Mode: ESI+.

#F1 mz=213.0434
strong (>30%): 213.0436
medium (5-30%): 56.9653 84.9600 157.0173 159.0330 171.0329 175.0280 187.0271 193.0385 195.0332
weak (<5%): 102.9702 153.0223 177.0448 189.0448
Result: Probably not a sample metabolite as such: calcium adduct ion, CaC8H13O4+. Estimated probability 0.94. Retention time: 2.7 min.

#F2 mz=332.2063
strong (>30%): 272.1857 [C14H26NO4+ loss of C2H4O2] 332.2064 [C16H30NO6+ precursor]
medium (5-30%): 100.0754 [C5H10NO+] 101.0596 [C5H9O2+] 137.0963 [C9H13O+] 172.1321 236.1652 [C14H22NO2+ loss of C2H8O4] 241.0867 273.1891
weak (<5%): 118.0866 133.1019 152.0360 154.1219 232.1530
Result: Likely formula C16H29NO6 ([M+H]+, ion C16H30NO6+). Estimated probability 0.78. Retention time: 2.7 min.

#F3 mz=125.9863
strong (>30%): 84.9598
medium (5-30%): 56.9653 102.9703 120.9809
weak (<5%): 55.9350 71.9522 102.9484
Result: Probably not a sample metabolite as such: calcium adduct ion, CaC3H4NO2+. Estimated probability 0.65. Retention time: 2.7 min.

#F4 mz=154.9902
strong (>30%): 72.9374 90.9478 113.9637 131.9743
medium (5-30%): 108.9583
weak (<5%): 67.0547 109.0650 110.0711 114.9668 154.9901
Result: Likely inorganic or metal-containing ion. Estimated probability 0.80. Retention time: 2.7 min.

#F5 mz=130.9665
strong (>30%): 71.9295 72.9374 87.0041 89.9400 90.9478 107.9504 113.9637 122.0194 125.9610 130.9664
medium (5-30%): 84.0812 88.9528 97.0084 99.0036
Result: Probably not a sample metabolite as such: iron adduct ion, FeC2H5NO2+. Estimated probability 0.97. Retention time: 2.8 min.

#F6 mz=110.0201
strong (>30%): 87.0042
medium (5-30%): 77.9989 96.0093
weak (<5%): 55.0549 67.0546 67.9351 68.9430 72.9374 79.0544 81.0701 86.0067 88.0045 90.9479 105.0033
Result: Probably not a sample metabolite as such: magnesium adduct ion, MgC2H4N3O+. A better scan would help confirm this. Estimated probability 0.90. Retention time: 2.8 min.

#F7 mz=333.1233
strong (>30%): 333.1233 [C20H17N2O3+ precursor]
medium (5-30%): 317.0928 [C19H13N2O3+ loss of CH4] 318.0997 [C19H14N2O3+•]
weak (<5%): 153.0374 195.1309 311.0279 314.1605 330.8280
Result: Composition C20H17N2O3+; not identified further. A better scan would help confirm this. Estimated probability 0.92. Retention time: 2.9 min.
Candidates for C20H16N2O3 [M+H]+, with the chance of each: 2-[6-(3,4-dimethoxyphenyl)-2-pyridinyl]-1,3-benzoxazole, COc1ccc(-c2cccc(-c3nc4ccccc4o3)n2)cc1OC (0.10); 2-[2-(3,4-dimethoxyphenyl)-3-pyridinyl]-1,3-benzoxazole, COc1ccc(-c2ncccc2-c2nc3ccccc3o2)cc1OC (0.06); CN(C)c1ccc2cc(-c3ccc(N4C(=O)C=CC4=O)cc3)oc2c1 (0.05); COc1ccc(-n2cc3c(=O)nccc-3c3ccccc32)cc1OC (0.05); something else (0.74)

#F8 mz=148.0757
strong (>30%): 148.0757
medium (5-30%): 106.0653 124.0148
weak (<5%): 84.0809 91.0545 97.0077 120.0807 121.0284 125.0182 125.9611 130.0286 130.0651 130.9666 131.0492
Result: Composition C9H10NO+; not identified further. Retention time: 2.9 min.

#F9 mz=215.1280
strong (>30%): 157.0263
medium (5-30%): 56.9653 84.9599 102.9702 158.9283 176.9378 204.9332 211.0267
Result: Tentative composition C11H19O4+. This ion alone may not settle the call. Much of the strong signal is not assigned to this ion. Retention time: 2.9 min.

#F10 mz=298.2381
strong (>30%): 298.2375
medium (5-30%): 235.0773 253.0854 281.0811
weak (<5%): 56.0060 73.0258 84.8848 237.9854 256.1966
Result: Tentative composition C17H32NO3+. A better scan would help confirm this. Retention time: 2.9 min.

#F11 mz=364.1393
strong (>30%): 267.1017 [C17H15O3+ loss of CH7NO4]
medium (5-30%): 107.0491 [C7H7O+] 207.0811 [C15H11O+] 221.0964 [C16H13O+] 225.0909 [C15H13O2+] 249.0919 [C17H13O2+] 268.1053 285.1134
weak (<5%): 93.0106 289.9526 334.3907
Result: Likely formula C18H18O7 ([M+NH4]+, ion C18H22NO7+). A better scan would help confirm this. Estimated probability 0.88. Retention time: 3.0 min.
Candidates for C18H18O7 [M+NH4]+, with the chance of each: Inumakilactone B, C=CC1OC(=O)C=C2C3(C)C4OC4C(O)C4(C)C(=O)OC(C43)C3OC213 (0.10); Icacenone, O=C1CC2C(CC3OC(=O)C4C3C23COC4(O)C(O)C3)c2occc21 (0.03); O=C(O)CCCC1=C(CCCC(=O)O)C(=O)c2c(O)cccc2C1=O (0.03); something else (0.84)

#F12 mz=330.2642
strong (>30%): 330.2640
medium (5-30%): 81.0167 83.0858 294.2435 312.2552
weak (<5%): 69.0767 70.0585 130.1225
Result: Composition C18H36NO4+; not identified further. A better scan would help confirm this. Retention time: 3.0 min.

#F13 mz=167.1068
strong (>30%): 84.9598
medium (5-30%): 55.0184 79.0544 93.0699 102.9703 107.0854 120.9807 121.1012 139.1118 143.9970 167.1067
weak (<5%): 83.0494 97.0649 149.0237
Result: Composition C10H15O2+; not identified further. Much of the strong signal is not assigned to this ion. Retention time: 3.0 min.

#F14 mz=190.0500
strong (>30%): 162.0551 [C9H8NO2+ loss of CO] 190.0499 [C10H8NO3+ precursor]
medium (5-30%): 145.0650 162.0914
weak (<5%): 107.0855 117.0695 121.0645 129.8583 163.0584
Result: Tentatively Kynurenic acid, O=C(O)c1cc(=O)c2ccccc2[nH]1 (C10H7NO3, [M+H]+). Estimated probability 0.53. Retention time: 3.0 min.
Candidates for C10H7NO3 [M+H]+, with the chance of each: Kynurenic acid, O=C(O)c1cc(=O)c2ccccc2[nH]1 (0.53); 8-hydroxy-2-quinolinecarboxylic acid, O=C(O)c1ccc2cccc(O)c2n1 (0.07); something else (0.40)

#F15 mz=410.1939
strong (>30%): 410.1926 [C22H29NNaO5+ precursor]
medium (5-30%): 65.0453 91.8958 206.0453 [C10H8NO4+] 321.1736 [C21H23NO2+•]
Result: Tentative composition C22H29NNaO5+. Estimated probability 0.52. Retention time: 3.1 min.
Candidates for C22H29NO5 [M+Na]+, with the chance of each: Trimebutine, CCC(COC(=O)c1cc(OC)c(OC)c(OC)c1)(c1ccccc1)N(C)C (0.27); something else (0.73)

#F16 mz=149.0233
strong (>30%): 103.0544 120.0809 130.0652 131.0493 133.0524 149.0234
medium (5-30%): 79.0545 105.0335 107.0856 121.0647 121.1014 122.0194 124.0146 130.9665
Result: Losses from the precursor: CO2 to 105.0335. Retention time: 3.1 min.

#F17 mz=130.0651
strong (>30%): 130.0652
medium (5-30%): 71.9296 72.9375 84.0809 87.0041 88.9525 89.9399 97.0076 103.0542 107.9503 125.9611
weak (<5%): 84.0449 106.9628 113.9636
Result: Tentative composition C9H8N+. Retention time: 3.1 min.

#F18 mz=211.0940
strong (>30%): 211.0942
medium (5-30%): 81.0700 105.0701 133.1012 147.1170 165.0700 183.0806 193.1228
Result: Tentative composition C9H16NaO4+. A better scan would help confirm this. Retention time: 3.1 min.

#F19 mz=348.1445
strong (>30%): 295.0966 [C18H15O4+ loss of 2 H2O + NH3]
medium (5-30%): 253.0861 [C16H13O3+ loss of C2H9NO3] 255.7897 267.1021 [C17H15O3+ loss of CH7NO3] 277.0860 [C18H13O3+ loss of H9NO3] 296.0988 311.1031 329.1135 330.1150
weak (<5%): 96.9675 119.9148 129.0003 178.0035 275.2215
Result: Likely formula C18H18O6 ([M+NH4]+, ion C18H22NO6+). Estimated probability 0.84. Retention time: 3.1 min.
Candidates for C18H18O6 [M+NH4]+, with the chance of each: O=C(O)CCc1ccc(O)c(-c2cc(CCC(=O)O)ccc2O)c1 (0.12); something else (0.88)

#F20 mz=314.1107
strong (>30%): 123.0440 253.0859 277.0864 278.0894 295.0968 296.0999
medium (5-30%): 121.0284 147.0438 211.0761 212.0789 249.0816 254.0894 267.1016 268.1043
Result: Tentative composition C18H17O5+. The selected precursor is its M+1 isotope peak. Estimated probability 0.75. Retention time: 3.1 min.

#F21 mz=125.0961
strong (>30%): 55.0548 [C4H7+ loss of C4H6O] 81.0701 [C6H9+ loss of C2H4O] 84.9599 97.1012 [C7H13+ loss of CO] 125.0962 [C8H13O+ precursor]
medium (5-30%): 55.0184 [C3H3O+ loss of C5H10] 56.9653 67.0546 [C5H7+ loss of C3H6O] 69.0703 [C5H9+ loss of C3H4O] 79.0545 [C6H7+ loss of C2H6O] 83.0493 [C5H7O+ loss of C3H6] 83.0857 [C6H11+ loss of C2H2O] 102.9704 107.0856 [C8H11+ loss of H2O]
Result: Likely formula C8H12O ([M+H]+, ion C8H13O+). Estimated probability 0.79. Retention time: 3.2 min.

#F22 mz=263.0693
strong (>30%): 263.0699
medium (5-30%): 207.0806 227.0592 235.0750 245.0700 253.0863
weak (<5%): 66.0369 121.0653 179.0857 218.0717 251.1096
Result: Tentative composition C17H11O3+. A better scan would help confirm this. Retention time: 3.2 min.

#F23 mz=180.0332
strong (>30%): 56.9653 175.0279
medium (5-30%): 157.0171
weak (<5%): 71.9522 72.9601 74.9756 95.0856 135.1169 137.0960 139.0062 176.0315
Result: Probably not a sample metabolite as such: calcium adduct ion, CaC7H10NO2+. Estimated probability 0.60. Retention time: 3.2 min.

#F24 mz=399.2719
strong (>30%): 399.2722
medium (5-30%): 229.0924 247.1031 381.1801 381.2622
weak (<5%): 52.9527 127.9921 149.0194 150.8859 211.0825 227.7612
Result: Tentative composition C20H40NaO6+. Retention time: 3.2 min.

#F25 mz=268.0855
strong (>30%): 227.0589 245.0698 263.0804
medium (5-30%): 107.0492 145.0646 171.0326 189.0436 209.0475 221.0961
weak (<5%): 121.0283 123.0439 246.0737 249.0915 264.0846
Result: Fragments with one fitting formula: 145.0646 C10H9O+, 107.0492 C7H7O+. Retention time: 3.2 min.

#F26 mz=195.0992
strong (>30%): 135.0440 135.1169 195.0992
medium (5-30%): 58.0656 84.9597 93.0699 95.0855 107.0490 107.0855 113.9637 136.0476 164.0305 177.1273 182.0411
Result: Tentative composition C9H16NaO3+. The call may need more than this one scan. Retention time: 3.2 min.

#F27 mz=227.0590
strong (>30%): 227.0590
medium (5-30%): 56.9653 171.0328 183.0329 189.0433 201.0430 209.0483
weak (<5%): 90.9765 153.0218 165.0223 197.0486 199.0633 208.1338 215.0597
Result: Likely metal adduct ion. Estimated probability 0.97. Retention time: 3.2 min.

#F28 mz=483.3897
strong (>30%): 86.0966 [C5H12N+] 114.0913 [C6H12NO+] 199.1805 [C11H23N2O+] 216.2074 [C11H26N3O+] 465.3789 [C26H49N4O3+ loss of H2O] 483.3911 [C26H51N4O4+ precursor]
medium (5-30%): 72.0810 [C4H10N+] 110.0714 [C5H8N3+] 140.1433 [C9H18N+] 407.3252 466.3815
weak (<5%): 72.0449 [C3H6NO+] 131.1182 [C6H15N2O+] 335.2677
Result: Likely formula C26H50N4O4 ([M+H]+, ion C26H51N4O4+). Estimated probability 0.73. Retention time: 3.3 min.

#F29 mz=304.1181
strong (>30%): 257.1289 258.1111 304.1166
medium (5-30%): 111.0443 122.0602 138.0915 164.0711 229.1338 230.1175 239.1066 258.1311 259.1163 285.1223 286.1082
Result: Losses from the precursor: H2O to 286.1082, C2H2O3 to 230.1175. Fragments with one fitting formula: 138.0915 C8H12NO+, 122.0602 C7H8NO+, 111.0443 C6H7O2+. Retention time: 3.3 min.

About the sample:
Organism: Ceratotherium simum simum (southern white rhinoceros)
Mass spectrometer: Q Exactive
This injection: extract: methanol-water (1:1); sex: female; method: C18 reverse phase, positive ESI, Q Exactive; health: healthy; material: feces; latitude and longitude as deposited: 32.88 N, 117.23 W; setting: zoo
Project: SD Zoo - Rhino fecal samples 2019
Repository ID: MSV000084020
